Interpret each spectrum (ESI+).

{"id": 1, "pepmass": 409.2568, "mz": [409.256, 79.054, 91.054, 85.028, 107.048, 81.069, 129.072, 95.087, 147.082, 95.049, 93.069, 121.065, 131.086, 105.046, 117.070, 119.085, 105.073, 407.239, 92.058, 141.070, 143.084, 97.031, 97.066, 389.237, 116.061, 111.081, 123.083, 77.040], "intensity": [100, 47, 37, 27, 25, 24, 24, 23, 20, 20, 18, 18, 16, 14, 14, 12, 12, 12, 11, 11, 10, 10, 9, 9, 8, 8, 7, 7], "ion": ["C23H37O6+ precursor", "C6H7+", "C7H7+", "C4H5O2+", "C7H7O+", "C6H9+", "", "", "", "C6H7O+", "C7H9+", "C8H9O+", "C10H11+", "", "C9H9+", "C9H11+", "", "", "", "C11H9+", "", "", "", "", "", "C7H11O+", "", ""]}
ID: Ion formula probably C23H37O6+. This scan alone may not settle the call. Observed at 184 s.

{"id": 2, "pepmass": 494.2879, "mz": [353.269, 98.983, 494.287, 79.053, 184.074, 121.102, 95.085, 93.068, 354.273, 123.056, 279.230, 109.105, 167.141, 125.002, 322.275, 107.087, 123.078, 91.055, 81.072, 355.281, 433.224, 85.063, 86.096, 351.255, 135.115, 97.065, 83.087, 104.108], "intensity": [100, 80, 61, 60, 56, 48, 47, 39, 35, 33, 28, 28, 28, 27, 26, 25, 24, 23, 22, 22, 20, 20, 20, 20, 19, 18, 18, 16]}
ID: Ion formula probably C23H45NO8P+. Observed at 184 s.

{"id": 3, "pepmass": 405.2256, "mz": [405.224, 79.054, 91.054, 81.069, 95.051, 117.068, 105.069, 107.049, 403.204, 131.088, 229.144, 129.069, 83.049, 151.112, 389.228, 83.086, 269.174, 95.084, 155.106, 109.102, 116.063, 133.064, 133.100, 161.062, 143.087, 95.011, 97.069, 145.099], "intensity": [100, 82, 50, 49, 48, 40, 37, 35, 23, 22, 22, 21, 20, 19, 17, 17, 17, 17, 16, 15, 15, 15, 14, 14, 13, 13, 13, 13], "ion": ["C23H33O6+ precursor", "C6H7+", "C7H7+", "C6H9+", "", "", "C8H9+", "C7H7O+", "", "", "C12H21O4+", "C10H9+", "C5H7O+", "C10H15O+", "", "C6H11+", "C15H25O4+", "C7H11+", "C9H15O2+", "C8H13+", "", "C9H9O+", "", "", "", "", "", ""]}
ID: Ion formula probably C23H33O6+. This scan alone may not settle the call. Observed at 184 s.

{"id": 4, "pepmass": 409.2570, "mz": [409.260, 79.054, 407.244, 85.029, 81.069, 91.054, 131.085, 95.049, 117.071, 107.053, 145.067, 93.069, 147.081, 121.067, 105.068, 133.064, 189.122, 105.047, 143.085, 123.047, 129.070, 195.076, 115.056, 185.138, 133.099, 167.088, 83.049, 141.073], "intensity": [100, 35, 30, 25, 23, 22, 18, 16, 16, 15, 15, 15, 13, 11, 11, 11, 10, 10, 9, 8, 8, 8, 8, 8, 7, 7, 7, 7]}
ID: Ion formula probably C23H37O6+. Observed at 185 s.

{"id": 5, "pepmass": 295.2268, "mz": [79.055, 93.069, 91.052, 95.084, 81.070, 83.086, 105.070, 83.048, 151.113, 107.085, 277.212, 109.102, 128.061, 293.211, 97.101, 119.087, 275.202, 157.018, 159.080, 145.098, 183.118, 106.070, 111.081, 293.177, 82.070, 95.051, 123.084, 123.112], "intensity": [100, 57, 37, 35, 31, 31, 28, 27, 24, 23, 17, 16, 16, 14, 13, 13, 11, 11, 11, 11, 11, 10, 10, 10, 10, 10, 10, 10], "ion": ["C6H7+", "C7H9+", "", "", "C6H9+", "C6H11+", "C8H9+", "C5H7O+", "", "C8H11+", "", "", "", "", "C7H13+", "", "", "", "C11H11O+", "", "", "", "C7H11O+", "", "", "", "", ""]}
ID: Composition C18H31O3+; not identified further. This scan alone may not settle the call. Observed at 185 s.

{"id": 6, "pepmass": 536.3356, "mz": [184.074, 125.000, 86.096, 104.107, 536.334, 98.985, 185.077, 123.053], "intensity": [100, 51, 49, 31, 9, 7, 7, 3], "ion": ["C5H15NO4P+", "C2H6O4P+", "C5H12N+", "C5H14NO+", "C26H51NO8P+ precursor", "", "", ""]}
ID: Ion C26H51NO8P+, likely [M+H]+ of C26H50NO8P; structure open. Observed at 186 s.

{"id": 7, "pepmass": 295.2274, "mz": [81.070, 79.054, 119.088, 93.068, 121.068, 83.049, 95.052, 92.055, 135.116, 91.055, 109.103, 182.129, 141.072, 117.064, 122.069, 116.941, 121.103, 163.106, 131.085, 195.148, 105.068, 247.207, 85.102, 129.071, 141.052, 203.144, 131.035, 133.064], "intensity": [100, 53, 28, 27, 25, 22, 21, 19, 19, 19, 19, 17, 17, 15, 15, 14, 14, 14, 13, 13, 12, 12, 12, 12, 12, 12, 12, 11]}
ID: Composition C18H31O3+; not identified further. Observed at 186 s.

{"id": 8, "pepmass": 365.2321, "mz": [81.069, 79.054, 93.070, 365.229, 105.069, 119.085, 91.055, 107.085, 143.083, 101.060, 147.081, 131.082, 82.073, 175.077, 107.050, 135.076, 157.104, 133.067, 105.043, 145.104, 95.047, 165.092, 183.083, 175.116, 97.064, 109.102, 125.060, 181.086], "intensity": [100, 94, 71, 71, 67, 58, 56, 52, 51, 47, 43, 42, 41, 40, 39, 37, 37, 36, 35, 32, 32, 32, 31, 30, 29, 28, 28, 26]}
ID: Composition C21H33O5+; not identified further. Observed at 186 s.

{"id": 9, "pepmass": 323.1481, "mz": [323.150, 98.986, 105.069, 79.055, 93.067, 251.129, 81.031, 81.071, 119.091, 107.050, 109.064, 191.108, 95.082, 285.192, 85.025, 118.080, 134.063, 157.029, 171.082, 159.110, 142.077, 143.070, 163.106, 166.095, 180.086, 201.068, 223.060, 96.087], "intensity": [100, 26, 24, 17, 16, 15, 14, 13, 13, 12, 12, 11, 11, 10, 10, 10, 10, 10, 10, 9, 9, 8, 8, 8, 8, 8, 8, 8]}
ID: Small ions: 105.069 C8H9+, 81.071 C6H9+, 79.055 C6H7+. No confident formula. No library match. Observed at 186 s.

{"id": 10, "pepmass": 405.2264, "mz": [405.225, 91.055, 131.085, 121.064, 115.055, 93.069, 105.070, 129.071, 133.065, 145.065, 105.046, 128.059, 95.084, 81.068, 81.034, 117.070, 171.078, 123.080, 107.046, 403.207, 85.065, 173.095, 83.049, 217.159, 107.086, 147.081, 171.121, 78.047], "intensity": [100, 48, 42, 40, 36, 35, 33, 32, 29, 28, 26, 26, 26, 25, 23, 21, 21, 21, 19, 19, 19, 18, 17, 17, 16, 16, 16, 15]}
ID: Ion C23H33O6+, likely [M+H]+ of C23H32O6; structure open. Observed at 187 s.

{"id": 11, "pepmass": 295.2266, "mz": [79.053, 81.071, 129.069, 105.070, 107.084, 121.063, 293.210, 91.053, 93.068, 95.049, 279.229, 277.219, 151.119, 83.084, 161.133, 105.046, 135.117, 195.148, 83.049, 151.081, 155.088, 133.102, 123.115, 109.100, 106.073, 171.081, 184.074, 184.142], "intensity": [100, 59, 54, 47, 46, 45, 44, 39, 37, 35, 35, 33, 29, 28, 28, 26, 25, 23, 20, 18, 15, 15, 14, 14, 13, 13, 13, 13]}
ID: Composition C18H31O3+; not identified further. Observed at 187 s.

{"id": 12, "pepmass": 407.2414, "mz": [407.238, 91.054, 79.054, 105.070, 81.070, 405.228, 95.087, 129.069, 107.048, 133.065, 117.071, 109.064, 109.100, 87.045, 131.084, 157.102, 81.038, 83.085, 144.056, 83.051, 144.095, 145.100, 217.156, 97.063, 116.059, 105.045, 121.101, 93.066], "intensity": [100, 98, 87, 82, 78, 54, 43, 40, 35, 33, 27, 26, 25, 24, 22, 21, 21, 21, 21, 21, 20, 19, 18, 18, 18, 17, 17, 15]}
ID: Small ions: 145.100 C11H13+, 129.069 C10H9+, 121.101 C9H13+, 109.100 C8H13+, 105.070 C8H9+, 105.045 C6H5N2+, 91.054 C7H7+, 87.045 C4H7O2+, 83.085 C6H11+, 81.070 C6H9+, 79.054 C6H7+. No confident formula. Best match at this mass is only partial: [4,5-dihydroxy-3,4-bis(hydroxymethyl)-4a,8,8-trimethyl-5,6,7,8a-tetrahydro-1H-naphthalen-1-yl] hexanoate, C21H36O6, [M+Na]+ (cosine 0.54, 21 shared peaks). Observed at 188 s.

{"id": 13, "pepmass": 365.2305, "mz": [81.070, 79.053, 91.055, 365.232, 293.213, 105.071, 129.070, 95.049, 93.070, 171.080, 166.075, 115.053, 315.196, 92.056, 121.068, 131.081, 159.077, 173.096, 153.066, 165.090, 151.115, 97.065, 269.192, 95.087, 111.042, 119.051, 217.132, 132.055], "intensity": [100, 70, 58, 44, 42, 41, 39, 37, 33, 32, 29, 29, 26, 25, 22, 21, 21, 21, 20, 20, 20, 20, 19, 19, 19, 18, 18, 18], "ion": ["C6H9+", "C6H7+", "C7H7+", "C19H34NaO5+ precursor", "", "", "C10H9+", "C6H7O+", "C7H9+", "C12H11O+", "", "", "", "", "", "", "C9H12NaO+", "C12H13O+", "", "C10H13O2+", "", "C6H9O+", "", "", "C4H8NaO2+", "", "", ""]}
ID: Ion formula probably C19H34NaO5+. This ion alone may not settle the call. Observed at 189 s.

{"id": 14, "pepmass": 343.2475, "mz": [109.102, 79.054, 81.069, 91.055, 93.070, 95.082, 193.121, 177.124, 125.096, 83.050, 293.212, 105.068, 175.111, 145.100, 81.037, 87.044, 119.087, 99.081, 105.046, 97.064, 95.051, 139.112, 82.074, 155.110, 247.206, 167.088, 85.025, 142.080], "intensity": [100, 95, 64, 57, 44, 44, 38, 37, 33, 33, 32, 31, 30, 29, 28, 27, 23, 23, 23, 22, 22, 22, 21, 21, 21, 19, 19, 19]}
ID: Composition C19H35O5+; not identified further. Observed at 190 s.

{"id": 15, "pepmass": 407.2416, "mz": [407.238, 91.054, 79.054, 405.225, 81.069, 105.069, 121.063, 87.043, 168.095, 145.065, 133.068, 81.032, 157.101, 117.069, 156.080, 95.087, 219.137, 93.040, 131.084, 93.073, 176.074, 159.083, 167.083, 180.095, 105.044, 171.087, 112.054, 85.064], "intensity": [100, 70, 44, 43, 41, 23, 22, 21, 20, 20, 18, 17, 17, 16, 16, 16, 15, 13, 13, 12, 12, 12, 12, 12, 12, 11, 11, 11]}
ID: Small ions: 171.087 C6H11N4O2+, 157.101 C12H13+, 156.080 C11H10N+, 117.069 C9H9+, 105.069 C8H9+, 105.044 C6H5N2+, 91.054 C7H7+, 87.043 C4H7O2+, 81.069 C6H9+, 79.054 C6H7+. No confident formula. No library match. Observed at 190 s.

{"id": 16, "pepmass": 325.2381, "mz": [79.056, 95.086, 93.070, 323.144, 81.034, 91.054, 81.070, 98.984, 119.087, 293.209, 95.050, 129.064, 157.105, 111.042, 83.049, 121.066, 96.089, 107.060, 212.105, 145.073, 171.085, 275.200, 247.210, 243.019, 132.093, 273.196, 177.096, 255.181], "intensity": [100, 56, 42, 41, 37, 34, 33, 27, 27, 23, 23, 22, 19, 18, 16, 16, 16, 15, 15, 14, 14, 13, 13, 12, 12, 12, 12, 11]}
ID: Ion formula probably C19H33O4+. Observed at 191 s.

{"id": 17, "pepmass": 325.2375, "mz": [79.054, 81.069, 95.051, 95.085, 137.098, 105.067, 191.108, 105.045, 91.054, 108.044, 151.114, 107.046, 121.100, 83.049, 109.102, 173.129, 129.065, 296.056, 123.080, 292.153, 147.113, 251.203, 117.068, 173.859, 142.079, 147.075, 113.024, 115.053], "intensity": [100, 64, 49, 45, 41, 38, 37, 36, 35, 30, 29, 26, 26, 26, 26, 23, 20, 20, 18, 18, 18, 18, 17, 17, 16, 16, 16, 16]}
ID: Composition C19H33O4+; not identified further. Much of the strong signal is not assigned to this ion. Observed at 192 s.

{"id": 18, "pepmass": 407.2401, "mz": [407.238, 79.053, 81.069, 91.053, 117.068, 105.069, 155.062, 119.084, 159.116, 101.063, 93.069, 131.086, 105.043, 107.048, 133.065, 95.047, 143.087, 157.070, 177.133, 115.056, 95.084, 142.077, 77.040, 85.064, 83.087, 109.105, 119.053, 121.102], "intensity": [100, 60, 51, 30, 29, 28, 24, 23, 23, 22, 21, 21, 20, 19, 18, 17, 17, 16, 16, 14, 14, 14, 13, 13, 13, 13, 12, 12], "ion": ["C21H36NaO6+ precursor", "", "C6H9+", "C7H7+", "", "C8H9+", "", "", "C12H15+", "", "C7H9+", "C10H11+", "", "", "C9H9O+", "C4H8NaO+", "", "", "", "", "", "C11H10+•", "", "C5H9O+", "", "", "", "C9H13+"]}
ID: Ion C21H36NaO6+, likely [M+Na]+ of C21H36O6; structure open. Observed at 193 s.
Chance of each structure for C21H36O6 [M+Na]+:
CCCCCC(=O)OC1C=C(CO)C(O)(CO)C2(C)C(O)CCC(C)(C)C12, p=0.22
something else, p=0.78

{"id": 19, "pepmass": 335.2191, "mz": [335.220, 79.054, 333.203, 107.049, 83.049, 129.069, 119.085, 81.070, 93.069, 121.062, 91.054, 145.103, 81.032, 77.040, 83.084, 121.103, 145.061, 147.077, 169.102, 95.047, 109.099, 123.051, 149.135, 111.088, 105.069, 135.079, 185.961, 80.057], "intensity": [100, 57, 37, 34, 33, 29, 28, 26, 26, 24, 23, 23, 21, 20, 20, 19, 19, 17, 17, 15, 15, 14, 13, 13, 13, 13, 12, 12], "ion": ["C18H32NaO4+ precursor", "C6H7+", "", "C7H7O+", "C5H7O+", "C10H9+", "C9H11+", "C6H9+", "", "C6H10NaO+", "C7H7+", "", "C5H5O+", "", "", "", "C8H10NaO+", "C8H12NaO+", "C13H13+", "C4H8NaO+", "", "", "", "", "C8H9+", "", "", ""]}
ID: Ion formula probably C18H32NaO4+. Observed at 194 s.

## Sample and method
Species: Mus musculus
Acquired on: maXis
Material: heart tissue
Health: uninfected control
Data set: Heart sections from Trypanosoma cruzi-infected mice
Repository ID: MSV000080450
